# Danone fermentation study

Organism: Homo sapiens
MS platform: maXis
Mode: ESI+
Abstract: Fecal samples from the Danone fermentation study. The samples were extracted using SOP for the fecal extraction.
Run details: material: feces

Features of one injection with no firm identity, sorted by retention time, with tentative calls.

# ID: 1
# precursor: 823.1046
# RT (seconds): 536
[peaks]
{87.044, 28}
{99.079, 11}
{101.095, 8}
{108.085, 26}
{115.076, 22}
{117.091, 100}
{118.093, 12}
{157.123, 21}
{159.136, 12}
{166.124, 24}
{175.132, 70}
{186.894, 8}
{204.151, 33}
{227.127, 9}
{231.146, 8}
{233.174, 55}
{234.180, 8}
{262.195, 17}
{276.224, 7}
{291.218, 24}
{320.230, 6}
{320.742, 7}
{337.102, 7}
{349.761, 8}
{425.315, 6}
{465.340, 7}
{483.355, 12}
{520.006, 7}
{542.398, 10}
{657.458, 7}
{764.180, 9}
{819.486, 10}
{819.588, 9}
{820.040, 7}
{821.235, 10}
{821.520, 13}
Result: Small ions: 117.091 C6H13O2+, 115.076 C6H11O2+, 87.044 C4H7O2+. Formula: undetermined. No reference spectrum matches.

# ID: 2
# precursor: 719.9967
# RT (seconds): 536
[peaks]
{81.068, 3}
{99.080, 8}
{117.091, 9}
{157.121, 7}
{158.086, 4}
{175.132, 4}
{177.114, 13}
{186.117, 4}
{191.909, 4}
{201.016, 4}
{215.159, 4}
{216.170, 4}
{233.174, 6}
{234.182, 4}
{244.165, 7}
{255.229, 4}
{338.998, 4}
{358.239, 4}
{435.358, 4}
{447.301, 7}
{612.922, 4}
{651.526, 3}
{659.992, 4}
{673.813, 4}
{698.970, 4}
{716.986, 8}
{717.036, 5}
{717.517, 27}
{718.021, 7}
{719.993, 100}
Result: Small ions: 117.091 C6H13O2+, 99.080 C6H11O+. Formula: undetermined. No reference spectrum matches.

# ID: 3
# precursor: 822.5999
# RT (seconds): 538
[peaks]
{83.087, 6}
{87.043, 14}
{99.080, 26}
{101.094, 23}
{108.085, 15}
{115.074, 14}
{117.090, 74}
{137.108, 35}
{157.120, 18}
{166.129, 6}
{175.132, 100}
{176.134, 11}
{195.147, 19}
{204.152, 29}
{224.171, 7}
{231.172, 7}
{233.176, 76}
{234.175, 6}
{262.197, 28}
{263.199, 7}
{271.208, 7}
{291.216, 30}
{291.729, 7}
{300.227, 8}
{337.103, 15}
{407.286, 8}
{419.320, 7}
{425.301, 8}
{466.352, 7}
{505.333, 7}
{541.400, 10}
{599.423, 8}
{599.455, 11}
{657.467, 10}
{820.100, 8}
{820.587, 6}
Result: Small ions: 137.108 C8H13N2+, 99.080 C6H11O+, 87.043 C4H7O2+. Formula: undetermined. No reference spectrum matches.

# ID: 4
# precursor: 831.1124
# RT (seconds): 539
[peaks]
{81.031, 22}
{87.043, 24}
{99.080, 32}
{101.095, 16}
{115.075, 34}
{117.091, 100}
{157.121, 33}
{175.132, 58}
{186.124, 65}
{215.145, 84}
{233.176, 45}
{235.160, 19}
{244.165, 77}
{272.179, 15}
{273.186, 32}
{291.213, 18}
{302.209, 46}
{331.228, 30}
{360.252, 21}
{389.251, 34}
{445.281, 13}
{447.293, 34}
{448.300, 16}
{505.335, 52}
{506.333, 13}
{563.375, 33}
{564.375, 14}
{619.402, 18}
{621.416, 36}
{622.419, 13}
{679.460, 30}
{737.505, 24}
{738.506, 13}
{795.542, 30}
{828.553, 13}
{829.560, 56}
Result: Small ions: 115.075 C6H11O2+, 99.080 C6H11O+, 87.043 C4H7O2+. Formula: undetermined. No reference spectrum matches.

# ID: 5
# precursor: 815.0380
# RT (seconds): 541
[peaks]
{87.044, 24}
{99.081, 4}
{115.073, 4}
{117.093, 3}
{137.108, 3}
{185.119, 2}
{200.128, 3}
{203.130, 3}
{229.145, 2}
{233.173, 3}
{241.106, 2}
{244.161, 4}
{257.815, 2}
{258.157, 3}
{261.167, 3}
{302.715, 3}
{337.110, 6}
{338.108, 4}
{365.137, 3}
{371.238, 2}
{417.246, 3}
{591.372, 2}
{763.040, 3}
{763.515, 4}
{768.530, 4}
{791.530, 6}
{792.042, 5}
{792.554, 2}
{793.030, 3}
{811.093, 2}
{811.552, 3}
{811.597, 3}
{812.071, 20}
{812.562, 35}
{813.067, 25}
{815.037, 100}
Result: Small ions: 137.108 C8H13N2+, 99.081 C6H11O+, 87.044 C4H7O2+. Formula: undetermined. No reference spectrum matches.

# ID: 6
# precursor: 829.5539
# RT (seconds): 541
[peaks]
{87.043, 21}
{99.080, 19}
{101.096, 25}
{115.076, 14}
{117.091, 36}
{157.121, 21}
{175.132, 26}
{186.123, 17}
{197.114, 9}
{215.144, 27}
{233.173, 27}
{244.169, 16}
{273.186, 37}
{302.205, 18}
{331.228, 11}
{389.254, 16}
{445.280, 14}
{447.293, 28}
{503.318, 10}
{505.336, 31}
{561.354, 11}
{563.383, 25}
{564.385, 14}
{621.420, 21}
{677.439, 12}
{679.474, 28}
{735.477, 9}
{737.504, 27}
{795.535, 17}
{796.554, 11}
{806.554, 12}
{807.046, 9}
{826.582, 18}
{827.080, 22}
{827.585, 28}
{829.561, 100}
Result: Small ions: 117.091 C6H13O2+, 115.076 C6H11O2+, 87.043 C4H7O2+. Formula: undetermined. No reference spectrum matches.

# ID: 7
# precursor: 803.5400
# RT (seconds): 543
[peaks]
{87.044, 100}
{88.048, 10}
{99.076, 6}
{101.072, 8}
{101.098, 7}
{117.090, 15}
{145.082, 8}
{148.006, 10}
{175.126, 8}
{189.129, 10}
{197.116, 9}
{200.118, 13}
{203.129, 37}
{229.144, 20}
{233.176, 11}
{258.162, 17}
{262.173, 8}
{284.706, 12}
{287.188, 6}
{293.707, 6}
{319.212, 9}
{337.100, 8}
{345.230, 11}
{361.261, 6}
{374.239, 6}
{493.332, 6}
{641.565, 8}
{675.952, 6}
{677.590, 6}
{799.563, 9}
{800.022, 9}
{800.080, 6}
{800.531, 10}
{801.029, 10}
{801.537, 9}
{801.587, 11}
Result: Tentative composition C48H76NaO8+. This scan alone may not settle the call. Confidence 0.75.
Fragment ions: 641.565 C46H73O+ (C2H3NaO7 lost); 493.332 C32H45O4+; 319.212 C16H31O6+; 258.162 C17H22O2+•; 229.144 C12H21O4+; 200.118 C14H16O+•; 197.116 C11H17O3+; 117.090 C6H13O2+; 87.044 C4H7O2+

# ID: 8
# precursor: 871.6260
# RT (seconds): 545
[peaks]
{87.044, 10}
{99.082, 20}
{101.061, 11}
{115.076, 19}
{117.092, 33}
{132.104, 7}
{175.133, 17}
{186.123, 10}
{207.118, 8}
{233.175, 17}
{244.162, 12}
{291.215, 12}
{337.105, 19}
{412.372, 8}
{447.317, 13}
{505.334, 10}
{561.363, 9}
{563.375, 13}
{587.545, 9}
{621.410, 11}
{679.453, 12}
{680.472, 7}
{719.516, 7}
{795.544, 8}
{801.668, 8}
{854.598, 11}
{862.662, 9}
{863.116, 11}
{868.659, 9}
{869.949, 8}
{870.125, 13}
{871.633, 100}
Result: Precursor loses NH3 to 854.598. Small ions: 115.076 C6H11O2+, 87.044 C4H7O2+. Formula: undetermined. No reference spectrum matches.

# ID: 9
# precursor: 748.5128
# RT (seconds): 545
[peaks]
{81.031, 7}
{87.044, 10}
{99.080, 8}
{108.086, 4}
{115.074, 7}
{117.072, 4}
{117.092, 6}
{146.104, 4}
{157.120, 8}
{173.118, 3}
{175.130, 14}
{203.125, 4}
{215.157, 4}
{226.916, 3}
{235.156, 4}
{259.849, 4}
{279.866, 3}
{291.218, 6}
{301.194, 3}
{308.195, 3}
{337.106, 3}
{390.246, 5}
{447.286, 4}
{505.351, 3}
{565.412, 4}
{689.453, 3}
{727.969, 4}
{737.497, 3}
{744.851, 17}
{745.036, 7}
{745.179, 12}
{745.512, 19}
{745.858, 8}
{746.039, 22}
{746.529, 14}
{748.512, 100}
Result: Small ions: 99.080 C6H11O+, 87.044 C4H7O2+. Formula: undetermined. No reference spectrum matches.

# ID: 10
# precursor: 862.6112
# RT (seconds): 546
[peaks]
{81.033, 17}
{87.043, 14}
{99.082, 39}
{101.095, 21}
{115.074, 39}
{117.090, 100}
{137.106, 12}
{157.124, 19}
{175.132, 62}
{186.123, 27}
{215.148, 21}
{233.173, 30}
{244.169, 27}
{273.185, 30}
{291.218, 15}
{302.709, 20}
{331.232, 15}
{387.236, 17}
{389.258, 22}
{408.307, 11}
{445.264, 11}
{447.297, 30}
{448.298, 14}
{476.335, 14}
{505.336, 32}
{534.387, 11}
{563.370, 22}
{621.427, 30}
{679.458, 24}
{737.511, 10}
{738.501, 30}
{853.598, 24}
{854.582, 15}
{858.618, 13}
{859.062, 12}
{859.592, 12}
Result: Small ions: 137.106 C8H13N2+, 87.043 C4H7O2+. Formula: undetermined. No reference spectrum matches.

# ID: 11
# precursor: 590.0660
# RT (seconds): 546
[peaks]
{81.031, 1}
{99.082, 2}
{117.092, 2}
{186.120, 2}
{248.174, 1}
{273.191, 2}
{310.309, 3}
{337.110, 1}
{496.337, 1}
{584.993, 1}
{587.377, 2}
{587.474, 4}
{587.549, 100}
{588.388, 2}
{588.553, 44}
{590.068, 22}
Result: Reads as inorganic or metal-containing ion. This scan alone may not settle the call. Confidence 0.78.

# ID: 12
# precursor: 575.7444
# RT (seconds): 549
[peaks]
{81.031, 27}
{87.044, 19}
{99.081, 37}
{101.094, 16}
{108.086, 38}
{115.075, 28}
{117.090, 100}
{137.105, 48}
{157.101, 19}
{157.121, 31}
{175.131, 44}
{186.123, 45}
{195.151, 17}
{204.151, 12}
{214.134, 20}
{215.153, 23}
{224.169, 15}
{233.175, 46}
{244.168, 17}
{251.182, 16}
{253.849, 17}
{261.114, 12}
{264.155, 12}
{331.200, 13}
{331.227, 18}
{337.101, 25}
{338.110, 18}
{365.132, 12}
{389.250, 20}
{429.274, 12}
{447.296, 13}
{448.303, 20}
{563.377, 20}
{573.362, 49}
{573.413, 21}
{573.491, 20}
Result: Small ions: 157.101 C12H13+, 115.075 C6H11O2+, 99.081 C6H11O+, 87.044 C4H7O2+. Formula: undetermined. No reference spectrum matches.

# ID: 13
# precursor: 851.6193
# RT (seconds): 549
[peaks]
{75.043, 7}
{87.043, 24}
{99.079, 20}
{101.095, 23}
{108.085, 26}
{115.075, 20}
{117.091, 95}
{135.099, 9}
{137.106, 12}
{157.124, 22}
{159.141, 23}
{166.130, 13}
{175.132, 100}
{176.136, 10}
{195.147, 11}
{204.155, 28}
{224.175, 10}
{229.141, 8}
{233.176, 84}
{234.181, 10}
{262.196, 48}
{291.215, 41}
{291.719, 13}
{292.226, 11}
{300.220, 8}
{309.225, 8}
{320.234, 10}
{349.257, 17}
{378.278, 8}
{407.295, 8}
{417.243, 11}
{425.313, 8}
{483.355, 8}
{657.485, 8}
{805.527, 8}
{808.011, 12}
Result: Small ions: 117.091 C6H13O2+, 115.075 C6H11O2+, 87.043 C4H7O2+. Formula: undetermined. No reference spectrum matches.

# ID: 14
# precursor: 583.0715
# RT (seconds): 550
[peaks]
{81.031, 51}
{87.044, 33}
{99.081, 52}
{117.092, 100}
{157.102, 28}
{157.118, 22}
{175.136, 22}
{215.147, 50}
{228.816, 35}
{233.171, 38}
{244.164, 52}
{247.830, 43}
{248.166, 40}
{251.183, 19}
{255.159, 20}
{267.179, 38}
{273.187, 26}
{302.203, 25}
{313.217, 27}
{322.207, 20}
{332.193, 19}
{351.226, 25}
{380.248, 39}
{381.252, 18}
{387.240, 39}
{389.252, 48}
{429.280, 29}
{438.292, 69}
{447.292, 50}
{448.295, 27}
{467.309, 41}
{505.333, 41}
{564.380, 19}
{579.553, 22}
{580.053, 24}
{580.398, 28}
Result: Small ions: 99.081 C6H11O+, 87.044 C4H7O2+. Formula: undetermined. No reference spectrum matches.

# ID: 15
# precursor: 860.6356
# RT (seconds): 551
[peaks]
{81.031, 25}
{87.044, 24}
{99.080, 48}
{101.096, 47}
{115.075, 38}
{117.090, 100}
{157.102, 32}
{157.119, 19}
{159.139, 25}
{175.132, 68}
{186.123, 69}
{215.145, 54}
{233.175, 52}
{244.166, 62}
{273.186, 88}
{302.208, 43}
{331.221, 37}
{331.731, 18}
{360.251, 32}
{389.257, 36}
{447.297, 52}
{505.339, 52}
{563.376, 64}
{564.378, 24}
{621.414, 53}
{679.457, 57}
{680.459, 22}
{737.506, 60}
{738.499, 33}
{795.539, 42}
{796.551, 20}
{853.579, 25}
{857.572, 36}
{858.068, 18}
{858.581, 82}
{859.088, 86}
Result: Small ions: 157.102 C12H13+, 101.096 C6H13O+, 99.080 C6H11O+, 87.044 C4H7O2+. Formula: undetermined. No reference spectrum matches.

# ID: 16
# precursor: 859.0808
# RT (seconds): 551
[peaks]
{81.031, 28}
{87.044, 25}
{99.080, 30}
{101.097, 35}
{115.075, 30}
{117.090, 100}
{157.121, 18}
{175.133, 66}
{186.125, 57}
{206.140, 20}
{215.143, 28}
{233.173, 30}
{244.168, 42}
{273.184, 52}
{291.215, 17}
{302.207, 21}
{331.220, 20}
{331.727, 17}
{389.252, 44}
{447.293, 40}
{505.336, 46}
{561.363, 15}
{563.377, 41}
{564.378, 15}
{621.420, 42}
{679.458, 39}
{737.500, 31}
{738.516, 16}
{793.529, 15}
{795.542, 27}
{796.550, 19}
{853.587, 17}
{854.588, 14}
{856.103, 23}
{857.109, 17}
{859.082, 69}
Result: Small ions: 115.075 C6H11O2+, 101.097 C6H13O+, 87.044 C4H7O2+. Formula: undetermined. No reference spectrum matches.
